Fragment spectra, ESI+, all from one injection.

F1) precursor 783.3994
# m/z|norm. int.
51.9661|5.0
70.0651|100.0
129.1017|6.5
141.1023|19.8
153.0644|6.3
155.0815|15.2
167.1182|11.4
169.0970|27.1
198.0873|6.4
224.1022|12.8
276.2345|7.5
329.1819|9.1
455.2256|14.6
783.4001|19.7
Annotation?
Tentative composition C33H55N10O12+. This ion alone may not settle the call. tR 201 s.
Assigned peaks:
  783.4001 C33H55N10O12+ (precursor)
  224.1022 C10H14N3O3+
  198.0873 C8H12N3O3+
  169.0970 C8H13N2O2+
  167.1182 C9H15N2O+
  155.0815 C7H11N2O2+
  141.1023 C7H13N2O+
  129.1017 C6H13N2O+
  70.0651 C4H8N+

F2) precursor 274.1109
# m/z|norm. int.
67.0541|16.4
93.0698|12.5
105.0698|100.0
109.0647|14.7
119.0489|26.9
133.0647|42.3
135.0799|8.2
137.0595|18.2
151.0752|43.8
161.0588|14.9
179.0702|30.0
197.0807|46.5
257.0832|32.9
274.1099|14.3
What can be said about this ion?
Tentative composition C12H20NO4S+. tR 215 s.
Assigned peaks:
  274.1099 C12H20NO4S+ (precursor)
  257.0832 C12H17O4S+ (loss of NH3)
  197.0807 C10H13O4+ (loss of C2H7NS)
  179.0702 C10H11O3+ (loss of C2H9NOS)
  161.0588 C10H9O2+ (loss of C2H11NO2S)
  151.0752 C9H11O2+ (loss of C3H9NO2S)
  137.0595 C8H9O2+ (loss of C4H11NO2S)
  135.0799 C9H11O+ (loss of C3H9NO3S)
  133.0647 C9H9O+ (loss of C3H11NO3S)
  119.0489 C8H7O+ (loss of C4H13NO3S)
  109.0647 C7H9O+ (loss of C5H11NO3S)
  105.0698 C8H9+ (loss of C4H11NO4S)
  93.0698 C7H9+ (loss of C5H11NO4S)
  67.0541 C5H7+

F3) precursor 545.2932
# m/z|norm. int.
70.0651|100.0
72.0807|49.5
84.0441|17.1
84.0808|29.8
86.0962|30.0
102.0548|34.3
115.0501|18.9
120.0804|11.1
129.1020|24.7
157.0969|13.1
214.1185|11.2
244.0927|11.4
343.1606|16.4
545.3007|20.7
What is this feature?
Tentative composition C23H41N6O9+. tR 220 s.
Assigned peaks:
  343.1606 C14H23N4O6+
  244.0927 C9H14N3O5+
  214.1185 C9H16N3O3+
  157.0969 C7H13N2O2+
  129.1020 C6H13N2O+
  120.0804 C8H10N+
  115.0501 C4H7N2O2+
  102.0548 C4H8NO2+
  86.0962 C5H12N+
  84.0808 C5H10N+
  84.0441 C4H6NO+
  72.0807 C4H10N+
  70.0651 C4H8N+

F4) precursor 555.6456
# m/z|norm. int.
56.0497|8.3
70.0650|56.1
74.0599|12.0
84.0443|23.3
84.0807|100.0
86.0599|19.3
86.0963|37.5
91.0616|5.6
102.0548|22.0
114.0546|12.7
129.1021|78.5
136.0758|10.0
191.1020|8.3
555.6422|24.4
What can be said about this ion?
Small ions: 136.0758 C8H10NO+, 129.1021 C6H13N2O+, 114.0546 C5H8NO2+, 102.0548 C4H8NO2+, 86.0963 C5H12N+, 86.0599 C4H8NO+, 84.0807 C5H10N+, 84.0443 C4H6NO+, 74.0599 C3H8NO+, 70.0650 C4H8N+, 56.0497 C3H6N+. Commonly read as 86.0963 (leucine or isoleucine immonium), 84.0807 (lysine or pipecolate immonium), 84.0443 (glutamate or glutamine fragment), though other structures fit. tR 213 s.

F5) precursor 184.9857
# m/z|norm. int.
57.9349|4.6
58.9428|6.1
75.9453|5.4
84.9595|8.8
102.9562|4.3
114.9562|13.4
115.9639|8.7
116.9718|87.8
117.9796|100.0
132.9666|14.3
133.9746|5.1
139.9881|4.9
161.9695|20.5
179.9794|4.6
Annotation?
Likely inorganic or metal-containing ion. tR 201 s.

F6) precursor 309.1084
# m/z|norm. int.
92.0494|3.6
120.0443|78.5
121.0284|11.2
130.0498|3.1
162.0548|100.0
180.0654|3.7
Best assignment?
Likely 2-[(4-acetamidobenzoyl)amino]pentanedioic acid, CC(=O)Nc1ccc(C(=O)NC(CCC(=O)O)C(=O)O)cc1 (C14H16N2O6, [M+H]+). tR 201 s.
Assigned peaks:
  162.0548 C9H8NO2+ (*C(=O)c1ccc(NC(C)=O)cc1)
  121.0284 C7H5O2+ (loss of C7H12N2O4)
  120.0443 C7H6NO+ (loss of C7H11NO5)
Chance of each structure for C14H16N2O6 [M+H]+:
  2-[(4-acetamidobenzoyl)amino]pentanedioic acid, CC(=O)Nc1ccc(C(=O)NC(CCC(=O)O)C(=O)O)cc1: 75%
  something else: 25%

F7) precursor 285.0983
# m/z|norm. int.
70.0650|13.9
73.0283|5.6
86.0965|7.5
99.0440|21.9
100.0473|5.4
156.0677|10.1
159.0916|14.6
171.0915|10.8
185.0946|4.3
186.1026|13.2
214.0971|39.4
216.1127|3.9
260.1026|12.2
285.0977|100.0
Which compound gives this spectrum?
Tentative formulas, best first: C14H13N4O3+ (score 0.45, explains 82%). Small ions: 171.0915 C11H11N2+, 159.0916 C10H11N2+, 99.0440 C5H7O2+, 86.0965 C5H12N+, 73.0283 C3H5O2+, 70.0650 C4H8N+. Commonly read as 159.0916 (tryptophan immonium), 86.0965 (leucine or isoleucine immonium), 70.0650 (proline immonium), though other structures fit. tR 217 s.

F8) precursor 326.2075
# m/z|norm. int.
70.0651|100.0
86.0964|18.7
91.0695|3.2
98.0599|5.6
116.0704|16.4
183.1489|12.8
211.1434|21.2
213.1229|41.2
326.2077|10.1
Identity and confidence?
[M+H]+ of C16H27N3O4; a weak lead is Ile-Pro-Pro, CCC(C)C(N)C(=O)N1CCCC1C(=O)N1CCCC1C(=O)O or something close to it. Class: Polypeptides. tR 198 s.
Assigned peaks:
  326.2077 C16H28N3O4+ (precursor)
  213.1229 C10H17N2O3+ (loss of C6H11NO)
  211.1434 C11H19N2O2+ (loss of C5H9NO2)
  183.1489 C10H19N2O+ (loss of C6H9NO3)
  116.0704 C5H10NO2+
  98.0599 C5H8NO+
  86.0964 C5H12N+
  70.0651 C4H8N+
Chance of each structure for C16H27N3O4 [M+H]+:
  Ile-Pro-Pro, CCC(C)C(N)C(=O)N1CCCC1C(=O)N1CCCC1C(=O)O: 57%
  Leu-Pro-Pro, CC(C)CC(N)C(=O)N1CCCC1C(=O)N1CCCC1C(=O)O: 13%
  something else: 30%

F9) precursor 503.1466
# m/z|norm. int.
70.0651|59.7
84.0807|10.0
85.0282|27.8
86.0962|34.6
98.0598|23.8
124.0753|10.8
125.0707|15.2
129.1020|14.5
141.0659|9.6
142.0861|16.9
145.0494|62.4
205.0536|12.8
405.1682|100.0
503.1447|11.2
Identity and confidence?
Precursor loses H3PO4 to 405.1682. Small ions: 142.0861 C7H12NO2+, 141.0659 C6H9N2O2+, 129.1020 C6H13N2O+, 125.0707 C6H9N2O+, 98.0598 C5H8NO+, 86.0962 C5H12N+, 85.0282 C4H5O2+, 84.0807 C5H10N+, 70.0651 C4H8N+. Commonly read as 86.0962 (leucine or isoleucine immonium), 70.0651 (proline immonium), though other structures fit. tR 204 s.

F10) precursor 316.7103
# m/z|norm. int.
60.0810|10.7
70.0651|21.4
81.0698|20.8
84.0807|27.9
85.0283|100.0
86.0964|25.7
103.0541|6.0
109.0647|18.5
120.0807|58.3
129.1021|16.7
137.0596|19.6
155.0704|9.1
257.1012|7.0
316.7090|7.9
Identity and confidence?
Small ions: 109.0647 C7H9O+, 103.0541 C8H7+, 86.0964 C5H12N+, 85.0283 C4H5O2+, 84.0807 C5H10N+, 81.0698 C6H9+, 70.0651 C4H8N+, 60.0810 C3H10N+. Commonly read as 86.0964 (leucine or isoleucine immonium), 85.0283 (the acylcarnitine marker), 84.0807 (lysine or pipecolate immonium), though other structures fit. tR 201 s.

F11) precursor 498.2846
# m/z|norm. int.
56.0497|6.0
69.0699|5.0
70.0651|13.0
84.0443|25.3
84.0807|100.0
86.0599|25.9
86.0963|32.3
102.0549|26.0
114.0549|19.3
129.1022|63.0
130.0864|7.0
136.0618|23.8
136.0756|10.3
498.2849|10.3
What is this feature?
Small ions: 136.0756 C8H10NO+, 130.0864 C6H12NO2+, 129.1022 C6H13N2O+, 114.0549 C5H8NO2+, 102.0549 C4H8NO2+, 86.0963 C5H12N+, 86.0599 C4H8NO+, 84.0807 C5H10N+, 84.0443 C4H6NO+, 70.0651 C4H8N+, 56.0497 C3H6N+. Commonly read as 86.0963 (leucine or isoleucine immonium), 84.0807 (lysine or pipecolate immonium), 84.0443 (glutamate or glutamine fragment), though other structures fit. tR 209 s.

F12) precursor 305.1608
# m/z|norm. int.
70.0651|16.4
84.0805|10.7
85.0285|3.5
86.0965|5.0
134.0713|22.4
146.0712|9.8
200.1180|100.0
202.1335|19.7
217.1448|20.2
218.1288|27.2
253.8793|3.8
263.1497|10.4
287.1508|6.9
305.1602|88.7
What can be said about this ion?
Tentative formulas, best first: C15H21N4O3+ (score 0.88, explains 85%). Top candidate: [M+H]+ of C15H20N4O3. Under C15H21N4O3+: main product ions: 287.1508 C15H19N4O2+, 263.1497 C13H19N4O2+, 218.1288 C12H16N3O+, 217.1448 C12H17N4+, 202.1335 C12H16N3+, 200.1180 C12H14N3+, 146.0712 C8H8N3+, 134.0713 C7H8N3+, 86.0965 C5H12N+, 84.0805 C5H10N+, 70.0651 C4H8N+. Precursor loses C2H2O to 263.1497. tR 206 s.

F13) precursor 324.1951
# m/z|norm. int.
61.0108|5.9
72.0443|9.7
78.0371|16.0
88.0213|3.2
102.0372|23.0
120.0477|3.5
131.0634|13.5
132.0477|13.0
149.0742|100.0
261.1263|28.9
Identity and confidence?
Tentative formulas, best first: C13H30N3O4S+ (score 0.34, explains 98%). Small ions: 72.0443 C3H6NO+. tR 212 s.

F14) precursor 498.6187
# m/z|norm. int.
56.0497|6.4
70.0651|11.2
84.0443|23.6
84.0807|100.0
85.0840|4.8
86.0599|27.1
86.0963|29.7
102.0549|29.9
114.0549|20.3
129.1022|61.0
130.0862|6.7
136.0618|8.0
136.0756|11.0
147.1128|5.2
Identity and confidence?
Small ions: 147.1128 C6H15N2O2+, 136.0756 C8H10NO+, 130.0862 C6H12NO2+, 129.1022 C6H13N2O+, 114.0549 C5H8NO2+, 102.0549 C4H8NO2+, 86.0963 C5H12N+, 86.0599 C4H8NO+, 84.0807 C5H10N+, 84.0443 C4H6NO+, 70.0651 C4H8N+, 56.0497 C3H6N+. Commonly read as 86.0963 (leucine or isoleucine immonium), 84.0807 (lysine or pipecolate immonium), 84.0443 (glutamate or glutamine fragment), though other structures fit. tR 209 s.

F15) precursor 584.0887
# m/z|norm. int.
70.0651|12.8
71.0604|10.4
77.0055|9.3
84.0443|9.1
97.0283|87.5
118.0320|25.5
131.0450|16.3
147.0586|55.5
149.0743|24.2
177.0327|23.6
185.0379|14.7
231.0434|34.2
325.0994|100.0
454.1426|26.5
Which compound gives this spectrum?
[M+NH4]+ of C15H24N2O17P2; a weak lead is Uridine diphosphate glucose, O=c1nc(O)ccn1C1OC(COP(=O)(O)OP(=O)(O)OC2OC(CO)C(O)C(O)C2O)C(O)C1O or something close to it. Class: Pyrimidine nucleotides. tR 195 s.
Assigned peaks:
  325.0994 C7H22N2O10P+
  131.0450 C4H7N2O3+
  97.0283 C5H5O2+
  84.0443 C4H6NO+
  71.0604 C3H7N2+
  70.0651 C4H8N+
Chance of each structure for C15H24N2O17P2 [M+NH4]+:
  Uridine diphosphate glucose, O=c1nc(O)ccn1C1OC(COP(=O)(O)OP(=O)(O)OC2OC(CO)C(O)C(O)C2O)C(O)C1O: 50%
  something else: 50%

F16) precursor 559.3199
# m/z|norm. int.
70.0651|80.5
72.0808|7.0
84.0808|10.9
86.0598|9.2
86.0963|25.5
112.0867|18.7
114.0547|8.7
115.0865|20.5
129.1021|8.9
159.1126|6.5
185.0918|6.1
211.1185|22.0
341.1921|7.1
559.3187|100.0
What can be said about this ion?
Small ions: 159.1126 C7H15N2O2+, 129.1021 C6H13N2O+, 115.0865 C5H11N2O+, 114.0547 C5H8NO2+, 112.0867 C5H10N3+, 86.0963 C5H12N+, 86.0598 C4H8NO+, 84.0808 C5H10N+, 72.0808 C4H10N+, 70.0651 C4H8N+. Commonly read as 86.0963 (leucine or isoleucine immonium), 70.0651 (proline immonium), though other structures fit. tR 211 s.

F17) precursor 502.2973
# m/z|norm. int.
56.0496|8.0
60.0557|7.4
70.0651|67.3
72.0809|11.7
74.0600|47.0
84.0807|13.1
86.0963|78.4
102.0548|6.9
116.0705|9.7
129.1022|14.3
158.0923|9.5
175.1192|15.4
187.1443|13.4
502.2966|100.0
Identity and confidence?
Likely formula C21H39N7O7 ([M+H]+, ion C21H40N7O7+). Class: Carboxylic acids and derivatives. tR 208 s.
Assigned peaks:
  502.2966 C21H40N7O7+ (precursor)
  187.1443 C9H19N2O2+
  175.1192 C6H15N4O2+
  158.0923 C6H12N3O2+
  129.1022 C6H13N2O+
  116.0705 C5H10NO2+
  102.0548 C4H8NO2+
  86.0963 C5H12N+
  84.0807 C5H10N+
  74.0600 C3H8NO+
  72.0809 C4H10N+
  70.0651 C4H8N+
  56.0496 C3H6N+

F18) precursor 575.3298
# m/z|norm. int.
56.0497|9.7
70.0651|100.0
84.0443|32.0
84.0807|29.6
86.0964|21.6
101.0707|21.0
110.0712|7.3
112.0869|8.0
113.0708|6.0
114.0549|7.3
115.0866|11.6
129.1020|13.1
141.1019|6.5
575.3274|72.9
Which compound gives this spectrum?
Tentative composition C27H43N8O6+. Class: Polypeptides. This scan alone may not settle the call. tR 219 s.
Assigned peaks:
  575.3274 C27H43N8O6+ (precursor)
  141.1019 C7H13N2O+
  129.1020 C6H13N2O+
  115.0866 C5H11N2O+
  114.0549 C5H8NO2+
  113.0708 C5H9N2O+
  112.0869 C5H10N3+
  110.0712 C5H8N3+
  101.0707 C4H9N2O+
  86.0964 C5H12N+
  84.0807 C5H10N+
  84.0443 C4H6NO+
  70.0651 C4H8N+
  56.0497 C3H6N+

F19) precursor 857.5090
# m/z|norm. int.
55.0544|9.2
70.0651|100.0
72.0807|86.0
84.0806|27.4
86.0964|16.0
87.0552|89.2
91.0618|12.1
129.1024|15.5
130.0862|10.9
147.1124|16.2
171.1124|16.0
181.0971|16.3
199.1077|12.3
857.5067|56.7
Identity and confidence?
Small ions: 147.1124 C6H15N2O2+, 130.0862 C6H12NO2+, 129.1024 C6H13N2O+, 87.0552 C3H7N2O+, 86.0964 C5H12N+, 84.0806 C5H10N+, 72.0807 C4H10N+, 70.0651 C4H8N+, 55.0544 C4H7+. Commonly read as 86.0964 (leucine or isoleucine immonium), 84.0806 (lysine or pipecolate immonium), 70.0651 (proline immonium), though other structures fit. tR 218 s.

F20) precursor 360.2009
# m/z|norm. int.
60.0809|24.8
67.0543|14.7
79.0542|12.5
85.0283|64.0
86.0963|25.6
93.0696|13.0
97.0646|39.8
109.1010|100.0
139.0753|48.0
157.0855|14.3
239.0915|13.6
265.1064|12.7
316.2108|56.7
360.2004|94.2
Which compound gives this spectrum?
A weak lead: CAR 10:2;O3, C17H29NO7, [M+H]+. tR 219 s.
Assigned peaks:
  360.2004 C17H30NO7+ (precursor)
  316.2108 C16H30NO5+ (loss of CO2)
  265.1064 C14H17O5+ (loss of C3H13NO2)
  157.0855 C8H13O3+
  139.0753 C8H11O2+
  109.1010 C8H13+
  97.0646 C6H9O+
  93.0696 C7H9+
  86.0963 C5H12N+
  85.0283 C4H5O2+
  79.0542 C6H7+
  67.0543 C5H7+
  60.0809 C3H10N+

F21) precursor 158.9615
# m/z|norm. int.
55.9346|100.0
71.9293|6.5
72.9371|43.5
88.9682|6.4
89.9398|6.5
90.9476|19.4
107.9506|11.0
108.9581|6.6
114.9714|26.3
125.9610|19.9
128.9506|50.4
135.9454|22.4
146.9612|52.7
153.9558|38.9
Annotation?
Likely inorganic or metal-containing ion. tR 207 s.

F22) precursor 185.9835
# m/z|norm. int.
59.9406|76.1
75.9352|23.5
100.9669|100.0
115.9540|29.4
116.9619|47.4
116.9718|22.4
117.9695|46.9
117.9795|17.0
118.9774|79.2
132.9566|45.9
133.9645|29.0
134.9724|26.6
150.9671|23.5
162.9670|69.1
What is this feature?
Likely inorganic or metal-containing ion. tR 203 s.

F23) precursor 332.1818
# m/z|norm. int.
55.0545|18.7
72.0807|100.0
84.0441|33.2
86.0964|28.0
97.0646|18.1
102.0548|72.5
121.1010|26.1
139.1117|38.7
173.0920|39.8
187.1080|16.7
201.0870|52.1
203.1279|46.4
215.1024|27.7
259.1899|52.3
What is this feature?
Likely formula C14H25N3O6 ([M+H]+, ion C14H26N3O6+). tR 200 s.
Assigned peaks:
  215.1024 C9H15N2O4+ (loss of C5H11NO2)
  203.1279 C10H19O4+ (loss of C4H7N3O2)
  201.0870 C8H13N2O4+ (loss of C6H13NO2)
  187.1080 C8H15N2O3+ (loss of C6H11NO3)
  173.0920 C7H13N2O3+ (loss of C7H13NO3)
  139.1117 C9H15O+ (loss of C5H11N3O5)
  121.1010 C9H13+
  102.0548 C4H8NO2+
  97.0646 C6H9O+
  86.0964 C5H12N+
  84.0441 C4H6NO+
  72.0807 C4H10N+
  55.0545 C4H7+
Chance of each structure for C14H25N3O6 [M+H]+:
  Val-Asp-Val, CC(C)C(N)C(=O)NC(CC(=O)O)C(=O)NC(C(=O)O)C(C)C: 18%
  something else: 82%

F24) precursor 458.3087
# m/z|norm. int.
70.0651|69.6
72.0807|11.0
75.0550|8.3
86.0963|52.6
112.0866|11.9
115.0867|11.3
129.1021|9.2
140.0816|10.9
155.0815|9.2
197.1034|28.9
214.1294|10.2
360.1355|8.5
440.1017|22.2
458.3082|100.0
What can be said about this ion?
Likely formula C20H39N7O5 ([M+H]+, ion C20H40N7O5+). This scan alone may not settle the call. tR 218 s.
Assigned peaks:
  458.3082 C20H40N7O5+ (precursor)
  214.1294 C8H16N5O2+
  197.1034 C8H13N4O2+
  155.0815 C7H11N2O2+
  140.0816 C6H10N3O+
  129.1021 C6H13N2O+
  115.0867 C5H11N2O+
  112.0866 C5H10N3+
  86.0963 C5H12N+
  75.0550 C2H7N2O+
  72.0807 C4H10N+
  70.0651 C4H8N+

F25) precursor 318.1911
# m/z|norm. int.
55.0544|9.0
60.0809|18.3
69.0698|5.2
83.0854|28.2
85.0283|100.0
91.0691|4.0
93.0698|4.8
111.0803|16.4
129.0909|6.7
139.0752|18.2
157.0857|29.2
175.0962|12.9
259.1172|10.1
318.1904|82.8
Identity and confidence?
A weak lead: CAR 8:1;O2, C15H27NO6, [M+H]+. tR 216 s.
Assigned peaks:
  318.1904 C15H28NO6+ (precursor)
  259.1172 C12H19O6+ (loss of C3H9N)
  175.0962 C8H15O4+ (loss of C7H13NO2)
  157.0857 C8H13O3+ (loss of C7H15NO3)
  139.0752 C8H11O2+ (loss of C7H17NO4)
  129.0909 C7H13O2+ (loss of C8H15NO4)
  111.0803 C7H11O+
  93.0698 C7H9+
  85.0283 C4H5O2+
  83.0854 C6H11+
  69.0698 C5H9+
  60.0809 C3H10N+
  55.0544 C4H7+

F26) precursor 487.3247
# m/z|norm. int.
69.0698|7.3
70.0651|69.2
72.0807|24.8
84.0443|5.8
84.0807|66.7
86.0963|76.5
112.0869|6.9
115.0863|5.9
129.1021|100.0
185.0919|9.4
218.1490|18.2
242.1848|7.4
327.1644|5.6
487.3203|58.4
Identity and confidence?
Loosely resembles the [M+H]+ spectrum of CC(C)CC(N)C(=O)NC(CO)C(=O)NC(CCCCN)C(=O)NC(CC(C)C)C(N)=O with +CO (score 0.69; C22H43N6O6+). Small ions: 129.1021 C6H13N2O+, 115.0863 C5H11N2O+, 112.0869 C5H10N3+, 86.0963 C5H12N+, 84.0807 C5H10N+, 84.0443 C4H6NO+, 72.0807 C4H10N+, 70.0651 C4H8N+, 69.0698 C5H9+. Commonly read as 86.0963 (leucine or isoleucine immonium), 84.0807 (lysine or pipecolate immonium), 70.0651 (proline immonium), though other structures fit. tR 197 s.

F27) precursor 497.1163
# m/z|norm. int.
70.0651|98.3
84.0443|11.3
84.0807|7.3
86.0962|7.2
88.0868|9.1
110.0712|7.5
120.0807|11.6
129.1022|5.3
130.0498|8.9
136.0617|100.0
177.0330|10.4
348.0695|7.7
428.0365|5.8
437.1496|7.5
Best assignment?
Small ions: 136.0617 C5H6N5+, 130.0498 C5H8NO3+, 129.1022 C6H13N2O+, 120.0807 C8H10N+, 110.0712 C5H8N3+, 88.0868 C3H10N3+, 86.0962 C5H12N+, 84.0807 C5H10N+, 84.0443 C4H6NO+, 70.0651 C4H8N+. Commonly read as 136.0617 (protonated adenine), 70.0651 (proline immonium), though other structures fit. tR 216 s.

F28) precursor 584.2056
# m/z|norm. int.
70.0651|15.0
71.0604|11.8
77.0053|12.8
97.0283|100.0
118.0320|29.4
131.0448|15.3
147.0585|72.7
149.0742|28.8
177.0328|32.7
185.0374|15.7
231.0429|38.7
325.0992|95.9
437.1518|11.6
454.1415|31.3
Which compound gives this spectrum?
Likely formula C21H37N5O10S2 ([M+H]+, ion C21H38N5O10S2+). This scan alone may not settle the call. tR 196 s.
Assigned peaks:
  454.1415 C15H28N5O7S2+ (loss of C6H10O3)
  149.0742 C5H13N2OS+
  147.0585 C5H11N2OS+
  131.0448 C4H7N2O3+
  118.0320 C4H8NOS+
  97.0283 C5H5O2+
  77.0053 C2H5OS+
  71.0604 C3H7N2+
  70.0651 C4H8N+
Chance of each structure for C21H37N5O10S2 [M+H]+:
  CC(C)(CO)C(O)C(=O)NCCC(=O)NCCSSCC(NC(=O)CCC(N)C(=O)O)C(=O)NCC(=O)O (in silico): 16%
  something else: 84%

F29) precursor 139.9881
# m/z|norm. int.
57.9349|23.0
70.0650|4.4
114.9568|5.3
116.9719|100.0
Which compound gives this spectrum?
Likely inorganic or metal-containing ion. This scan alone may not settle the call. tR 220 s.

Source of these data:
Organism: Mus musculus
Mass spectrometer: Q Exactive
Extract: 70% methanol
Genotype: Baat knockout
Material: liver
Data set: BAAT knockout mouse metabolome
Tags: Mouse, bile acid, BAAT
MassIVE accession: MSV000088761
